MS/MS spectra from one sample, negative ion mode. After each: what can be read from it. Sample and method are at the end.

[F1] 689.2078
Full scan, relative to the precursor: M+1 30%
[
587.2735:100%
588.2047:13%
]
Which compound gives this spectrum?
Tentative composition C33H37O16-. A better scan would help confirm this. Some main peaks are unassigned, so the spectrum may be mixed. Retention time: 58.7 min. CE 35.

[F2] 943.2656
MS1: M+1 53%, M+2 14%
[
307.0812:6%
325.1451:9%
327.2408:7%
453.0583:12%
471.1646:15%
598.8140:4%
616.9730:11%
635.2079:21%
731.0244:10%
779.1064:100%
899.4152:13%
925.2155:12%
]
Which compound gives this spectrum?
Tentative composition C48H47O20-. A better scan would help confirm this. Retention time: 58.5 min. CE 35.

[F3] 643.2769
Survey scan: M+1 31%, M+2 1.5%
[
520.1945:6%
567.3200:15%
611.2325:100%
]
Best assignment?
Tentative composition C35H39N4O8-. A better scan would help confirm this. Retention time: 60.6 min. CE 35.

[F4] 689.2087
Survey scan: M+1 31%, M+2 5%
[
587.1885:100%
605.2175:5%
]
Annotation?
Tentative composition C33H37O16-. A better scan would help confirm this. Some main peaks are unassigned, so the spectrum may be mixed. Retention time: 58.6 min. CE 35.

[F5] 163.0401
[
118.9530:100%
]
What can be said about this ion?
Tentative composition C9H7O3-. A better scan would help confirm this. Some main peaks are unassigned, so the spectrum may be mixed. Retention time: 57.2 min. CE 35.

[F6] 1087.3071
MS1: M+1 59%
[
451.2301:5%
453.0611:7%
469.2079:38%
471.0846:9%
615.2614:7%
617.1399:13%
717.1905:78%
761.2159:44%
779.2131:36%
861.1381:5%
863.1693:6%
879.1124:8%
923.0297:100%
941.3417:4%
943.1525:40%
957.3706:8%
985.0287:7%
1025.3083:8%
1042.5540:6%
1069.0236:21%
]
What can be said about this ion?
Tentative composition C54H55O24-. A better scan would help confirm this. Retention time: 60.3 min. CE 35.

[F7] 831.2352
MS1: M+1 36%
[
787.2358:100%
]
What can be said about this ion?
Tentative composition C39H43O20-. A better scan would help confirm this. Retention time: 57.5 min. CE 35.

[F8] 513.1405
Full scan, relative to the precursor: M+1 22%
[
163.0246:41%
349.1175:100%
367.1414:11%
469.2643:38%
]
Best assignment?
The ion is C26H25O11-. A better scan would help confirm this. Retention time: 58.8 min. CE 35.

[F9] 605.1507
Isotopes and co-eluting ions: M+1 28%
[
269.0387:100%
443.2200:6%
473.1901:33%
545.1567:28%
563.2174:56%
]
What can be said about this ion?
The ion is C28H29O15-. A better scan would help confirm this. Some main peaks are unassigned, so the spectrum may be mixed. Retention time: 59.2 min. CE 35.

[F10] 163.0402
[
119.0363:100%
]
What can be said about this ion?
Tentative composition C9H7O3-. A better scan would help confirm this. Some main peaks are unassigned, so the spectrum may be mixed. Retention time: 57.3 min. CE 35.

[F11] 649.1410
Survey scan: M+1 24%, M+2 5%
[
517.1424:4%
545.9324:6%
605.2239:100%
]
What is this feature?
Tentative composition C29H29O17-. A better scan would help confirm this. Some main peaks are unassigned, so the spectrum may be mixed. Retention time: 59.6 min. CE 35.

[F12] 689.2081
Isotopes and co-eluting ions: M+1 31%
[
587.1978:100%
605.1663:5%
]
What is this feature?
Tentative composition C33H37O16-. A better scan would help confirm this. Retention time: 58.6 min. CE 35.

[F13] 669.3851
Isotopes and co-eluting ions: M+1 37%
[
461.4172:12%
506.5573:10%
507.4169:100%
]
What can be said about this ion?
Tentative composition C35H57O12-. A better scan would help confirm this. Some main peaks are unassigned, so the spectrum may be mixed. Retention time: 59.1 min. CE 35.

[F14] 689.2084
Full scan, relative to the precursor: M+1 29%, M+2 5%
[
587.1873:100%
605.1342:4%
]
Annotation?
Tentative composition C33H37O16-. A better scan would help confirm this. Some main peaks are unassigned, so the spectrum may be mixed. Retention time: 58.6 min. CE 35.

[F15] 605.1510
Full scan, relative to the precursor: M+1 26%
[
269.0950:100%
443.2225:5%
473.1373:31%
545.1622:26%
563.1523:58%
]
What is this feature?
The ion is C28H29O15-. A better scan would help confirm this. Retention time: 60.1 min. CE 35.

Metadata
Listed for the study as a whole: Petroselinum crispum, blank sample
Acquired on: LTQ-FT (Thermo Fisher Scientific)
Run details: cultivar: Paramount; tissue: shoot; organism: Petroselinum crispum
Study: LC-MS analysis of parsley
